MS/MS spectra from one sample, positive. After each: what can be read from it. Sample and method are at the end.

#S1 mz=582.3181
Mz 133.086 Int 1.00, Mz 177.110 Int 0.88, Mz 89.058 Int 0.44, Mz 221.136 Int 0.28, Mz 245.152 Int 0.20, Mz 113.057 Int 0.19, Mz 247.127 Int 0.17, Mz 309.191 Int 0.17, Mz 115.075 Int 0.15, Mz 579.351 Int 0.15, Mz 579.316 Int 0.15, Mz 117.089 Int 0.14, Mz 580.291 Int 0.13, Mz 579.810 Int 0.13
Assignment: Fragments with one fitting formula: 89.058 C4H9O2+. Formula: undetermined. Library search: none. It comes off at 3.6 min.

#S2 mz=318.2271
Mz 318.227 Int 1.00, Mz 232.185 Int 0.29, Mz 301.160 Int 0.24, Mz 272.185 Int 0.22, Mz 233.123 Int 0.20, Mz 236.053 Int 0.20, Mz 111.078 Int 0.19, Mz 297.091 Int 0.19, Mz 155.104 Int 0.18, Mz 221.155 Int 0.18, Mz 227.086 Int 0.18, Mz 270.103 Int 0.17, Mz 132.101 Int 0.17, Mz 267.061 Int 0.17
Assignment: Tentative composition C16H32NO5+. This scan alone may not settle the call. Some main peaks are unassigned, so the spectrum may be mixed. It comes off at 3.6 min.

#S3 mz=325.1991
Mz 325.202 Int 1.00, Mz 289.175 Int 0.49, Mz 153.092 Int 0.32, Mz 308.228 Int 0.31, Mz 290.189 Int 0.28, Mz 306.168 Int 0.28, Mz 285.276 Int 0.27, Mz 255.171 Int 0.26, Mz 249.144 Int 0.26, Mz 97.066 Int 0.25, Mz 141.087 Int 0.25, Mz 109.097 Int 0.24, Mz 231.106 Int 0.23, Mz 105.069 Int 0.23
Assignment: Fragments with one fitting formula: 97.066 C6H9O+. Formula: undetermined. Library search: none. It comes off at 3.6 min.

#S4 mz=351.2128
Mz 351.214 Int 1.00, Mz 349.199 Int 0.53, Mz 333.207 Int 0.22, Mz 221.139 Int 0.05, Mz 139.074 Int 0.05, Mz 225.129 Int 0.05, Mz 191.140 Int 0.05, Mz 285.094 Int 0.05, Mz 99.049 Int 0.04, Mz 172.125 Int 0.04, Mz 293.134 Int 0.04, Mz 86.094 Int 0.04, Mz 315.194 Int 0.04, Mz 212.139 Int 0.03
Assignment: Tentative composition C20H31O5+. This scan alone may not settle the call. It comes off at 3.6 min.

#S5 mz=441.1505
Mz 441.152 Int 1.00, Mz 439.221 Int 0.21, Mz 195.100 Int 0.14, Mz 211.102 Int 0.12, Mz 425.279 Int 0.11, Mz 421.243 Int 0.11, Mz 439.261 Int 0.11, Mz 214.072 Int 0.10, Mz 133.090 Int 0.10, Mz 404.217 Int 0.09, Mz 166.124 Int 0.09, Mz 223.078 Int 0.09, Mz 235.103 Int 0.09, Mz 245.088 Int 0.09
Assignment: Tentative composition C22H26NaO8+. This scan alone may not settle the call. It comes off at 3.6 min.

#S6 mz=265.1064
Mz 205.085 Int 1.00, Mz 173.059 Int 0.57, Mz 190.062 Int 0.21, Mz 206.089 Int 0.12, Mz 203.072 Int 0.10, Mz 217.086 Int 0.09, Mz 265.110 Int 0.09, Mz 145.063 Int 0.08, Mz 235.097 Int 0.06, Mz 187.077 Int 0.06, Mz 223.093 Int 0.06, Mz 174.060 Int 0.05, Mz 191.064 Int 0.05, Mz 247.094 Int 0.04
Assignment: Composition C14H17O5+; not identified further. This scan alone may not settle the call. Confidence 0.97. It comes off at 3.6 min.
Possible structures for C14H16O5 [M+H]+ (probability): 0.12 COC(=O)C1=C(O)CCc2c1ccc(OC)c2OC; 0.03 2-(3,4-dimethoxyphenyl)-4-methoxy-2,3-dihydropyran-6-one, COC1=CC(=O)OC(c2ccc(OC)c(OC)c2)C1; 0.85 other
Annotated peaks: 173.059 = C11H9O2+ (loss of C3H8O3); 205.085 = C12H13O3+ (loss of C2H4O2); 217.086 = C13H13O3+ (loss of CH4O2); 235.097 = C13H15O4+ (loss of CH2O); 247.094 = C14H15O4+ (loss of H2O)

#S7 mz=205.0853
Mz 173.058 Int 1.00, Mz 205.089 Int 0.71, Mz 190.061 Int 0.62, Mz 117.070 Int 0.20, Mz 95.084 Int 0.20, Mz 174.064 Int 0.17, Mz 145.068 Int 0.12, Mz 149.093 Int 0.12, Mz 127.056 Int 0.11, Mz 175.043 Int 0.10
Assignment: Losses from the precursor: CH4O to 173.058. Candidate ion formulas, none certain: C12H13O3+ (score 0.94, explains 56%). If C12H13O3+: assigned ions: 173.058 C11H9O2+, 117.070 C9H9+. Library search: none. It comes off at 3.6 min.

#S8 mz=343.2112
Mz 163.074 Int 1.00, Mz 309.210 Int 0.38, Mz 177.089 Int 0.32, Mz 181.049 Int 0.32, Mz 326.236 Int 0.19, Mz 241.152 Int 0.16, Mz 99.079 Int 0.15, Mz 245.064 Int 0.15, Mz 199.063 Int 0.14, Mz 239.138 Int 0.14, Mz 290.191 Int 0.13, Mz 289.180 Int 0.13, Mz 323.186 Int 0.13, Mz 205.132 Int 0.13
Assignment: Losses from the precursor: 3 H2O to 289.180. Formula: undetermined. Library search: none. It comes off at 3.6 min.

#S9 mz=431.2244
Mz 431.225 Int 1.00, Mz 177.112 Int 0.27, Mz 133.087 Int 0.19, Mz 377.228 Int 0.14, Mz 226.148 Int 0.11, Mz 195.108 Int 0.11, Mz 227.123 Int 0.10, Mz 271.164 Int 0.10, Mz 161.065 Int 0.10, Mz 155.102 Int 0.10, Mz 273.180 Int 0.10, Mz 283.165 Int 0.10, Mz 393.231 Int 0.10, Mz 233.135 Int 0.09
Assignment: Tentative composition C19H36NaO9+. This ion alone may not settle the call. It comes off at 3.7 min.

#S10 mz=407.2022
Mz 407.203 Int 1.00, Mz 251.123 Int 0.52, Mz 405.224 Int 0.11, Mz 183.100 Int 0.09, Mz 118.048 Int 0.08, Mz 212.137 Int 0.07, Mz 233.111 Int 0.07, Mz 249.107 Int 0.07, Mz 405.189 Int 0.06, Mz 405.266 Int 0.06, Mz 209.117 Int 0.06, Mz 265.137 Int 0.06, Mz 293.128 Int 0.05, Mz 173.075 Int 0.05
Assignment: Tentative composition C22H31O7+. This scan alone may not settle the call. It comes off at 3.7 min.

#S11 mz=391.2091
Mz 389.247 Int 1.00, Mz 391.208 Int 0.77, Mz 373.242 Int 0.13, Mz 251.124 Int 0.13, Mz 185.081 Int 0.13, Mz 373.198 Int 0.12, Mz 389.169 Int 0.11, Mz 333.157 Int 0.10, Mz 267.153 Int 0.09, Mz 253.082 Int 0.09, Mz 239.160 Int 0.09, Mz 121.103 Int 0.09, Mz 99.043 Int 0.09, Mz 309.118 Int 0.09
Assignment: Tentative composition C20H32NaO6+. This scan alone may not settle the call. It comes off at 3.7 min.

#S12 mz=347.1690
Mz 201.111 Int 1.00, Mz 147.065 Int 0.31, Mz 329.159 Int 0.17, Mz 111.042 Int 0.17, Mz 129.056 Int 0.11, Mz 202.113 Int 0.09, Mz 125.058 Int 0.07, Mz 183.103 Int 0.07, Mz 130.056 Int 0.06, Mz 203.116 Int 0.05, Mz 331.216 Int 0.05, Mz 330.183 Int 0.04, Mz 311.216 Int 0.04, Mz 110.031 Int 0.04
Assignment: Tentative composition C16H27O8+. Confidence 0.61. It comes off at 3.7 min.
Possible structures for C16H26O8 [M+H]+ (probability): 0.18 6-[4-(5-carboxypentanoyloxy)butoxy]-6-oxohexanoic acid, O=C(O)CCCCC(=O)OCCCCOC(=O)CCCCC(=O)O; 0.82 other
Annotated peaks: 125.058 = C7H9O2+; 147.065 = C6H11O4+; 183.103 = C10H15O3+; 201.111 = C10H17O4+; 329.159 = C16H25O7+ (loss of H2O)

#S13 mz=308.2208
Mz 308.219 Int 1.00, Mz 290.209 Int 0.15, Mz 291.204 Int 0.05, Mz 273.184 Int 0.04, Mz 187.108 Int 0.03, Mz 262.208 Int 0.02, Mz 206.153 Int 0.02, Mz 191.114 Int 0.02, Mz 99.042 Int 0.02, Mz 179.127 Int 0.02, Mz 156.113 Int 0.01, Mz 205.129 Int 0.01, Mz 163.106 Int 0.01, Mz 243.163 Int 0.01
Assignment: Likely formula C18H29NO3 ([M+H]+, ion C18H30NO3+). Confidence 0.80. It comes off at 3.7 min.
Annotated peaks: 206.153 = C13H20NO+; 273.184 = C18H25O2+ (loss of H2O + NH3); 290.209 = C18H28NO2+ (loss of H2O); 308.219 = C18H30NO3+ (precursor)

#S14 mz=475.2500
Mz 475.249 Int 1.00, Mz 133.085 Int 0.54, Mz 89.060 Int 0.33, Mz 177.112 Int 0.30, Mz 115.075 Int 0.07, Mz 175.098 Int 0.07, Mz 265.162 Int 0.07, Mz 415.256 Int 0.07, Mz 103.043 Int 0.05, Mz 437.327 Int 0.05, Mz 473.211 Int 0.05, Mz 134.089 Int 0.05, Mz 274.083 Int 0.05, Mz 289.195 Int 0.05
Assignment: Likely formula C21H40O10 ([M+Na]+, ion C21H40NaO10+). This ion alone may not settle the call. Confidence 0.80. It comes off at 3.7 min.
Annotated peaks: 89.060 = C4H9O2+; 115.075 = C6H11O2+; 133.085 = C6H13O3+; 177.112 = C8H17O4+; 265.162 = C12H25O6+; 415.256 = C18H39O10+ (loss of C3HNa); 475.249 = C21H40NaO10+ (precursor)

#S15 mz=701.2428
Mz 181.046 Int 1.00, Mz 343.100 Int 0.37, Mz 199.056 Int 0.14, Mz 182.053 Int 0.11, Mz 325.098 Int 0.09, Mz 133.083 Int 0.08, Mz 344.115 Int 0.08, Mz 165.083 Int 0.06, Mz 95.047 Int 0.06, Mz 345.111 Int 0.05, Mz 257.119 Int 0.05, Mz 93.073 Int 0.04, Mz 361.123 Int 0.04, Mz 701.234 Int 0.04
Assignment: Tentative composition C35H41O15+. This scan alone may not settle the call. Some main peaks are unassigned, so the spectrum may be mixed. It comes off at 3.7 min.

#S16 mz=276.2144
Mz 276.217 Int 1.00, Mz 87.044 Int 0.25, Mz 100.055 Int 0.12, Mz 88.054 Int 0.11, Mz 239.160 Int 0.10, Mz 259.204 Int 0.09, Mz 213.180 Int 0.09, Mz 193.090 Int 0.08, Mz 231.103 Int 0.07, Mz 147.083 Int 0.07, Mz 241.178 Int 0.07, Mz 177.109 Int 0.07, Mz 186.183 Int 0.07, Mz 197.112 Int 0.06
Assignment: Losses from the precursor: H2O + NH3 to 241.178. Formula: undetermined. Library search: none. It comes off at 3.7 min.

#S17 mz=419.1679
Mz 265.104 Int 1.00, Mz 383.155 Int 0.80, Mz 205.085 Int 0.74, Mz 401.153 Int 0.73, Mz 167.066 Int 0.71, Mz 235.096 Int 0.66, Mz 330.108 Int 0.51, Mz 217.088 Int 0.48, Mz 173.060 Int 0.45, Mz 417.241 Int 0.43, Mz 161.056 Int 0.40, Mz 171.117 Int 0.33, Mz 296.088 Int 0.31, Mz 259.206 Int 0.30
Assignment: Tentative composition C22H27O8+. Some main peaks are unassigned, so the spectrum may be mixed. It comes off at 3.8 min.

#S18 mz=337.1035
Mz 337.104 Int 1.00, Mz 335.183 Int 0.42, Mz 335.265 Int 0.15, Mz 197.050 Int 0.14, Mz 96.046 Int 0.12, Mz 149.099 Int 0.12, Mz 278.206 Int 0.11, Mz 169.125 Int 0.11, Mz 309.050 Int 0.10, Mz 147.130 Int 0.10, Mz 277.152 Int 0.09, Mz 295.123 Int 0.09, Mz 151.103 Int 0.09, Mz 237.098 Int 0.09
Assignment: Tentative composition C18H18NaO5+. This ion alone may not settle the call. It comes off at 3.8 min.

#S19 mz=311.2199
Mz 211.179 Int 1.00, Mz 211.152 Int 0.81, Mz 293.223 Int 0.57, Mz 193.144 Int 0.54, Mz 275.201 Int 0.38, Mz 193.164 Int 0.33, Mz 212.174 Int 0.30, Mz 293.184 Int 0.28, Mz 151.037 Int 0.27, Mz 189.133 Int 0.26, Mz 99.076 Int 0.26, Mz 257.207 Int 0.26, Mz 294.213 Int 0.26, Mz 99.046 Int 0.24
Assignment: Composition C18H31O4+; not identified further. This scan alone may not settle the call. Some main peaks are unassigned, so the spectrum may be mixed. It comes off at 3.8 min.

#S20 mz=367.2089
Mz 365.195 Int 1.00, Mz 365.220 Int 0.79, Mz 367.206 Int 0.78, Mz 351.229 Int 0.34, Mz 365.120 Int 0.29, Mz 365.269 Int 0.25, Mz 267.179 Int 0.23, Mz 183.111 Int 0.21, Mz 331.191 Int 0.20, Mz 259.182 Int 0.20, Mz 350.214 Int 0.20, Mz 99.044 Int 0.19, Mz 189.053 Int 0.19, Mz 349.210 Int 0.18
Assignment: Tentative composition C18H32NaO6+. This scan alone may not settle the call. Some main peaks are unassigned, so the spectrum may be mixed. It comes off at 3.8 min.

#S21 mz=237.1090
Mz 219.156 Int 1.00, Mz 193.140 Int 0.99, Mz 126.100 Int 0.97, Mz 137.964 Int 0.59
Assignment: Tentative composition C11H18NaO4+. This scan alone may not settle the call. It comes off at 3.8 min.

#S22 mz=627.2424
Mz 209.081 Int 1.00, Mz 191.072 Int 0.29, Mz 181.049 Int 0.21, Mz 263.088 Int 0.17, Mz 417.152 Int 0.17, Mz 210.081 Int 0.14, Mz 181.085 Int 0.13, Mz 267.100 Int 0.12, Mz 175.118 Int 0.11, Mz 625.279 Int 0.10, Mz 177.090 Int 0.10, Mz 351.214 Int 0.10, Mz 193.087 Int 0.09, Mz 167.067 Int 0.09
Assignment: Tentative composition C31H40NaO12+. This scan alone may not settle the call. Confidence 0.80. It comes off at 3.8 min.
Annotated peaks: 167.067 = C7H12NaO3+; 177.090 = C11H13O2+; 181.049 = C9H9O4+; 181.085 = C10H13O3+; 193.087 = C11H13O3+; 209.081 = C11H13O4+; 263.088 = C12H16NaO5+

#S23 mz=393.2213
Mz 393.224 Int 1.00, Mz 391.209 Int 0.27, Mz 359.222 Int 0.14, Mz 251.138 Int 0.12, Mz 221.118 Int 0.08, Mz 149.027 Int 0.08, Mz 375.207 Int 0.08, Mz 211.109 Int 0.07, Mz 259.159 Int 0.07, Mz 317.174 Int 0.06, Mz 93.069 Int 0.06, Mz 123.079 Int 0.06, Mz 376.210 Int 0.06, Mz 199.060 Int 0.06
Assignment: Tentative composition C20H34NaO6+. This scan alone may not settle the call. It comes off at 3.8 min.

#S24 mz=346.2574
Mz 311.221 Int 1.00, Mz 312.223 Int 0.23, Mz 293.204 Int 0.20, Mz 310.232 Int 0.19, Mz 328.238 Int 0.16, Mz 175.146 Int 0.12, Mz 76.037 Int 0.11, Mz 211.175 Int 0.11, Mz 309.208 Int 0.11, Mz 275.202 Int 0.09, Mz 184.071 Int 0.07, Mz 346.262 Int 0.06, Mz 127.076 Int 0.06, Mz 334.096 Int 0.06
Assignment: Tentative composition C18H36NO5+. It comes off at 3.8 min.

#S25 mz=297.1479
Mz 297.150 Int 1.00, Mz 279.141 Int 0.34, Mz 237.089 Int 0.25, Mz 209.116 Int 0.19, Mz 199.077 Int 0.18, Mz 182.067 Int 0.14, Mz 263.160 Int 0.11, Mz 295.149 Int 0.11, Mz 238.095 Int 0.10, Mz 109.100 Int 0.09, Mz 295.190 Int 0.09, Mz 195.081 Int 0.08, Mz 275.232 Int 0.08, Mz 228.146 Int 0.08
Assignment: Likely formula C19H20O3 ([M+H]+, ion C19H21O3+). It comes off at 3.8 min.

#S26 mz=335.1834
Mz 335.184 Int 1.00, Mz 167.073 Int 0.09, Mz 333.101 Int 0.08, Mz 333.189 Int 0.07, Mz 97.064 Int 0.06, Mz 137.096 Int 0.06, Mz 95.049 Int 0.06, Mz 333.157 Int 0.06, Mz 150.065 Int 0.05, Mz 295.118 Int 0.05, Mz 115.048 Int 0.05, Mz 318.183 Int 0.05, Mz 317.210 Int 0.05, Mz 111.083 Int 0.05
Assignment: Tentative composition C17H28NaO5+. This scan alone may not settle the call. It comes off at 3.8 min.

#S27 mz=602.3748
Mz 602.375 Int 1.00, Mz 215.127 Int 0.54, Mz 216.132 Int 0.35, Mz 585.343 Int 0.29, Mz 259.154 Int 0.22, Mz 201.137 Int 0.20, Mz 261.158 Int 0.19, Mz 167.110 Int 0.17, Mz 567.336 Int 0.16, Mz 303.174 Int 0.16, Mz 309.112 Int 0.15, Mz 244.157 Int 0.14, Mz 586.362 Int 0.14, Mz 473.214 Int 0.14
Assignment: Composition C27H56NO13+; not identified further. This scan alone may not settle the call. Confidence 0.96. It comes off at 3.9 min.
Annotated peaks: 215.127 = C11H19O4+; 259.154 = C13H23O5+; 303.174 = C22H23O+; 309.112 = C19H17O4+; 567.336 = C27H51O12+ (loss of H2O + NH3); 585.343 = C27H53O13+ (loss of NH3); 602.375 = C27H56NO13+ (precursor)

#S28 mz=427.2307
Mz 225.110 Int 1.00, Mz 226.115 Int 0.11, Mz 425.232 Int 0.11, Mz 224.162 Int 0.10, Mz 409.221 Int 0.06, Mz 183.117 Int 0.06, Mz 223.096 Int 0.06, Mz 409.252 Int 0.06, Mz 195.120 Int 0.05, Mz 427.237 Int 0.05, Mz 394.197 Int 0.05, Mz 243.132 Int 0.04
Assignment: Tentative composition C20H36NaO8+. This scan alone may not settle the call. Confidence 0.77. It comes off at 3.9 min.
Annotated peaks: 183.117 = C14H15+; 223.096 = C12H15O4+; 409.221 = C20H34NaO7+ (loss of H2O)

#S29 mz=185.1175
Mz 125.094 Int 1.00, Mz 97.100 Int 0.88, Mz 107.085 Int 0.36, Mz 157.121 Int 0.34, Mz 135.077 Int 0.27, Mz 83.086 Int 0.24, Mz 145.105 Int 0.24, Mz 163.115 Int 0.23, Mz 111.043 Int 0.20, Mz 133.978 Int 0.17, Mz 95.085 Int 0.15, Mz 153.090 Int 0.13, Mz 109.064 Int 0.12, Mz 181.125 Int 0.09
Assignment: Likely formula C10H16O3 ([M+H]+, ion C10H17O3+). Confidence 0.84. It comes off at 3.9 min.
Possible structures (probability): 0.17 COC(=O)CCCCCCCC(=O)O as [M+H-H2O]+; 0.08 methyl 2,2-dimethyl-4-oxocyclohexane-1-carboxylate, COC(=O)C1CCC(=O)CC1(C)C as [M+H]+; 0.03 (6-methyl-7-oxabicyclo[4.1.0]heptan-1-yl)methyl acetate, CC(=O)OCC12CCCCC1(C)O2 as [M+H]+; 0.72 other
Annotated peaks: 83.086 = C6H11+; 95.085 = C7H11+ (loss of C3H6O3); 97.100 = C7H13+ (loss of C3H4O3); 107.085 = C8H11+ (loss of C2H6O3); 109.064 = C7H9O+ (loss of C3H8O2); 111.043 = C6H7O2+ (loss of C4H10O); 153.090 = C9H13O2+ (loss of CH4O); 157.121 = C9H17O2+ (loss of CO)

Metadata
Organism: Homo sapiens
Instrument: maXis
Study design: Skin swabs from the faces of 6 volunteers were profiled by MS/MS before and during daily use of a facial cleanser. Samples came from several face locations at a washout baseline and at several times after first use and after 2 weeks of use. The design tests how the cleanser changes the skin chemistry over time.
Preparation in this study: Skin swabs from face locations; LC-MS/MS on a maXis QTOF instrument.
This injection: treatment: Colgate facial cleanser; time: day 1, 8 hours after first use; material: facial skin swab
Title: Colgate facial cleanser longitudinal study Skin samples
Tags: Facial cleanser, skin, temporal
